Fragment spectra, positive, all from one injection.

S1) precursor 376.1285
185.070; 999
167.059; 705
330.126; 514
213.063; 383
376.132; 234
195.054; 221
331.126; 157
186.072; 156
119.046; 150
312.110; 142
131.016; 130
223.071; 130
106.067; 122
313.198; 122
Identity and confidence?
Likely formula C21H17N3O4 ([M+H]+, ion C21H18N3O4+). A better scan would help confirm this. RT = 313 s.
Chance of each structure for C21H17N3O4 [M+H]+: O=C(NC(Cc1ccc(O)cc1)C(=O)O)c1cc2c(cn1)[nH]c1ccccc12: 0.15; O=C(NC(Cc1ccc(O)cc1)C(=O)O)c1nccc2c1[nH]c1ccccc12 (in silico): 0.15; none of these: 0.70
Peak assignments: 376.132 = C21H18N3O4+ precursor; 330.126 = C20H16N3O2+; 223.071 = C10H11N2O4+; 195.054 = C12H7N2O+; 185.070 = C11H9N2O+; 167.059 = C11H7N2+; 119.046 = C3H7N2O3+; 106.067 = C7H8N+

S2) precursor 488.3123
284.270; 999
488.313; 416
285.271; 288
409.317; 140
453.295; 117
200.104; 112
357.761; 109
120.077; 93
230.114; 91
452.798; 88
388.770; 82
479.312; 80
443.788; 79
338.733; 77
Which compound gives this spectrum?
Tentative formulas, best first: C23H48NNaO6P+, score 0.18. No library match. RT = 315 s

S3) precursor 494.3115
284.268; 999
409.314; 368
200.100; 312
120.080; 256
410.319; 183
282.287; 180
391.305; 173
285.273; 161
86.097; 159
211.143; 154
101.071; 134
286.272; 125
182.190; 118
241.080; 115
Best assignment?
Small ions: 101.071 C4H9N2O+, 86.097 C5H12N+. No confident formula. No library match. RT = 319 s

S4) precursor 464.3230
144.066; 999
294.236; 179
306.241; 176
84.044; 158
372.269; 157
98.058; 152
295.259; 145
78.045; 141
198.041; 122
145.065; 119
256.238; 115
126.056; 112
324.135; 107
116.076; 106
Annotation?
Likely formula C23H45NO8 ([M+H]+, ion C23H46NO8+). Likely class: Organooxygen compounds. A better scan would help confirm this. RT = 331 s.
Chance of each structure for C23H45NO8 [M+H]+: CCCCCCCCCCCCCC(=O)NC1C(OCC(O)CO)OC(CO)C(O)C1O (in silico): 0.12; none of these: 0.88
Peak assignments: 198.041 = C8H8NO5+; 145.065 = C10H9O+; 144.066 = C6H10NO3+; 126.056 = C6H8NO2+; 84.044 = C4H6NO+

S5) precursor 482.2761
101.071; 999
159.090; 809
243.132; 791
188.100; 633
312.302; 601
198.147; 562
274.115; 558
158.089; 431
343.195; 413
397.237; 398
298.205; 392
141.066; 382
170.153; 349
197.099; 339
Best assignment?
Small ions: 101.071 C4H9N2O+. No confident formula. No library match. RT = 332 s

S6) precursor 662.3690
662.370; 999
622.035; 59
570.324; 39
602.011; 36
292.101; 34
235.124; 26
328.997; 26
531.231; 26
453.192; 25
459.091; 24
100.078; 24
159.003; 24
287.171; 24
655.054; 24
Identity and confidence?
Tentative composition C30H57NNaO13+. Another ion of the same compound would help confirm this. RT = 336 s

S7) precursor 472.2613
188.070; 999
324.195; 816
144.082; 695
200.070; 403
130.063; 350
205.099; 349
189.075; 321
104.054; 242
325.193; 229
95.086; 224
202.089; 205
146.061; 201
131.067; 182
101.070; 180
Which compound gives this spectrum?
Small ions: 101.070 C4H9N2O+, 95.086 C7H11+. No confident formula. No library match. RT = 337 s

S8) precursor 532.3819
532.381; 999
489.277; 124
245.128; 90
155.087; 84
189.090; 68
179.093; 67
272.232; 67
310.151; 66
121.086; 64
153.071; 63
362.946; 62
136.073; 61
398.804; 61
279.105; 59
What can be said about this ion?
Likely formula C27H51N5O4 ([M+Na]+, ion C27H51N5NaO4+). Likely class: Carboxylic acids and derivatives. Another ion of the same compound would help confirm this. RT = 349 s.
Peak assignments: 532.381 = C27H51N5NaO4+ precursor; 279.105 = C10H16N4NaO4+; 179.093 = C8H11N4O+; 155.087 = C12H11+; 153.071 = C12H9+; 121.086 = C5H13O3+

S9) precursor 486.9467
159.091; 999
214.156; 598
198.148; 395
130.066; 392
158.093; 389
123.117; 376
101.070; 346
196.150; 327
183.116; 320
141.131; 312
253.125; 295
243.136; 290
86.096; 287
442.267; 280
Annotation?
Small ions: 101.070 C4H9N2O+, 86.096 C5H12N+. No confident formula. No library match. RT = 350 s

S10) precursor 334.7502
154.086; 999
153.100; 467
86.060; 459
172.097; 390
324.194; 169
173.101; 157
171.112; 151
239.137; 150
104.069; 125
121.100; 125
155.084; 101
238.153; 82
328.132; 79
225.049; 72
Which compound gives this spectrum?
Small ions: 104.069 C4H10NO2+, 86.060 C4H8NO+. No confident formula. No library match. RT = 371 s

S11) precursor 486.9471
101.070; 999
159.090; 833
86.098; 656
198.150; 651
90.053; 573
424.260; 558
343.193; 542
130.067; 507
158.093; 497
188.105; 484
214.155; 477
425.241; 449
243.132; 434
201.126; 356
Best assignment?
Small ions: 101.070 C4H9N2O+, 86.098 C5H12N+. No confident formula. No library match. RT = 382 s

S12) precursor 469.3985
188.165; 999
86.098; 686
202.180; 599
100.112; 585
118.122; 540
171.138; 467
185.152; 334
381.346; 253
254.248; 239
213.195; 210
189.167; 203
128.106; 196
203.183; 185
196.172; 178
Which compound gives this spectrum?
Tentative formulas, best first: C27H53N2O4+, score 0.57. Top candidate: [M+H]+ of C27H52N2O4. Under C27H53N2O4+: assigned ions: 381.346 C23H45N2O2+, 254.248 C16H32NO+, 213.195 C12H25N2O+, 202.180 C11H24NO2+, 196.172 C12H22NO+, 188.165 C10H22NO2+, 185.152 C11H21O2+, 171.138 C10H19O2+, 128.106 C7H14NO+, 118.122 C6H16NO+, 100.112 C6H14N+, 86.098 C5H12N+. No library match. RT = 491 s

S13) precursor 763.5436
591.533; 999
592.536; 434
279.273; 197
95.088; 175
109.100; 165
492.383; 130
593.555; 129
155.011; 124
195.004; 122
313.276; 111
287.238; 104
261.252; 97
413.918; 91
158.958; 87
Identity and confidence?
Likely formula C41H79O10P ([M+H]+, ion C41H80O10P+). RT = 496 s.
Peak assignments: 593.555 = C38H73O4+; 313.276 = C19H37O3+; 287.238 = C20H31O+; 195.004 = C5H8O6P+; 109.100 = C8H13+

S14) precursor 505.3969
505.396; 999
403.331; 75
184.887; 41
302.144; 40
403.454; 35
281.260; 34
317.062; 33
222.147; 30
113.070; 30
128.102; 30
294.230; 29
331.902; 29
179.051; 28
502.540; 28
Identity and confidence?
Tentative composition C28H54N2NaO4+. Another ion of the same compound would help confirm this. RT = 502 s

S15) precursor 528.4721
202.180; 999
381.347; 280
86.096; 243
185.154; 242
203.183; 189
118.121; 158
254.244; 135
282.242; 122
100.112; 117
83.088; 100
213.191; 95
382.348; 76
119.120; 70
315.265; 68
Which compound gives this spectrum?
Small ions: 119.120 C5H15N2O+, 118.121 C6H16NO+, 100.112 C6H14N+, 86.096 C5H12N+. No confident formula. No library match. RT = 504 s

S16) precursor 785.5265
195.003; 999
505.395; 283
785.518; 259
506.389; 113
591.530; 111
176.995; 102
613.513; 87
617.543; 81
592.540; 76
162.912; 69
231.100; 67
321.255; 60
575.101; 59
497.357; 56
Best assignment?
Likely formula C41H79O10P ([M+Na]+, ion C41H79NaO10P+). Likely class: Glycerophospholipids. RT = 509 s.
Peak assignments: 497.357 = C25H54O7P+; 195.003 = C3H9NaO6P+

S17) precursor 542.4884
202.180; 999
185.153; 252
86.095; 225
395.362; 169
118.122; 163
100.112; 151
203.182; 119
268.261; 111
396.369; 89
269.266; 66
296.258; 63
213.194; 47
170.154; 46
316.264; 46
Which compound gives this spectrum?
Small ions: 118.122 C6H16NO+, 100.112 C6H14N+, 86.095 C5H12N+. Tentative formulas, best first: C36H64NO2+, score 0.26. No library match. RT = 523 s

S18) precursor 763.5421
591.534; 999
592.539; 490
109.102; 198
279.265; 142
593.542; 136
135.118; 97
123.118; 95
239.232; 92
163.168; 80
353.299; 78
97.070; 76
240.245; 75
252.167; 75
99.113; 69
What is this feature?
Likely formula C41H79O10P ([M+H]+, ion C41H80O10P+). Likely class: Glycerophospholipids. RT = 533 s.
Peak assignments: 591.534 = C38H71O4+; 135.118 = C10H15+; 123.118 = C9H15+; 109.102 = C8H13+

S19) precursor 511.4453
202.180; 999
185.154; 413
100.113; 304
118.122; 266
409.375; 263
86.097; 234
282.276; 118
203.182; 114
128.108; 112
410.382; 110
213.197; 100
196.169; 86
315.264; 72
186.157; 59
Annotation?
Tentative composition C30H59N2O4+. RT = 539 s.
Peak assignments: 410.382 = C29H48N+; 409.375 = C25H49N2O2+; 315.264 = C17H35N2O3+; 282.276 = C18H36NO+; 213.197 = C12H25N2O+; 202.180 = C11H24NO2+; 196.169 = C12H22NO+; 185.154 = C11H21O2+; 128.108 = C7H14NO+; 118.122 = C6H16NO+; 100.113 = C6H14N+; 86.097 = C5H12N+

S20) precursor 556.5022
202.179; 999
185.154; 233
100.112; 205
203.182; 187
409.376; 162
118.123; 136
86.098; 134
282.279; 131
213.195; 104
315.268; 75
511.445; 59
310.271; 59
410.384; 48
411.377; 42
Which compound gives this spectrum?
Small ions: 118.123 C6H16NO+, 100.112 C6H14N+, 86.098 C5H12N+. No confident formula. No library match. RT = 539 s

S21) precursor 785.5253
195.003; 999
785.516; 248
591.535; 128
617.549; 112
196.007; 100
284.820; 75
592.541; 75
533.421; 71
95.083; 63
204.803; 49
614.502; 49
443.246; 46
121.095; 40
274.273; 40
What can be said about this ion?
Tentative composition C41H79NaO10P+. RT = 541 s.
Peak assignments: 443.246 = C19H40O9P+; 195.003 = C3H9NaO6P+

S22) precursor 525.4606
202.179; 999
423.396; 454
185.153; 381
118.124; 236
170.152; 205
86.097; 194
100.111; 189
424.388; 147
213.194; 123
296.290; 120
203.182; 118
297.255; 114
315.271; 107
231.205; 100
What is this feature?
Small ions: 118.124 C6H16NO+, 100.111 C6H14N+, 86.097 C5H12N+. Tentative formulas, best first: C31H61N2O4+, score 0.40. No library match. RT = 557 s

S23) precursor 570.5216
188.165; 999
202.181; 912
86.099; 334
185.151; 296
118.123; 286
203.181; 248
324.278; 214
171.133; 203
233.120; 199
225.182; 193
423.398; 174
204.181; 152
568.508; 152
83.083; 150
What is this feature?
Small ions: 118.123 C6H16NO+. No confident formula. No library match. RT = 560 s

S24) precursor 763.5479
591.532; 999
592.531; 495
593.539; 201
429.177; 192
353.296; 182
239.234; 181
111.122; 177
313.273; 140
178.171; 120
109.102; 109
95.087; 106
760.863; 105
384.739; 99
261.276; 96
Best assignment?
Likely formula C41H79O10P ([M+H]+, ion C41H80O10P+). Likely class: Glycerophospholipids. RT = 563 s.
Peak assignments: 313.273 = C19H37O3+; 109.102 = C8H13+; 95.087 = C7H11+

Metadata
Source given for the study: environmental samples
Instrument: maXis
Study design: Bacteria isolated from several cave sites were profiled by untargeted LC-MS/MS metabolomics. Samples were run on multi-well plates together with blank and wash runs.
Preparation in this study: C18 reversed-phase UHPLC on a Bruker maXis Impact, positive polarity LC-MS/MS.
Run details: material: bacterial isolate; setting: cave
Title: Cave Bacteria Metabolic Profiling
MassIVE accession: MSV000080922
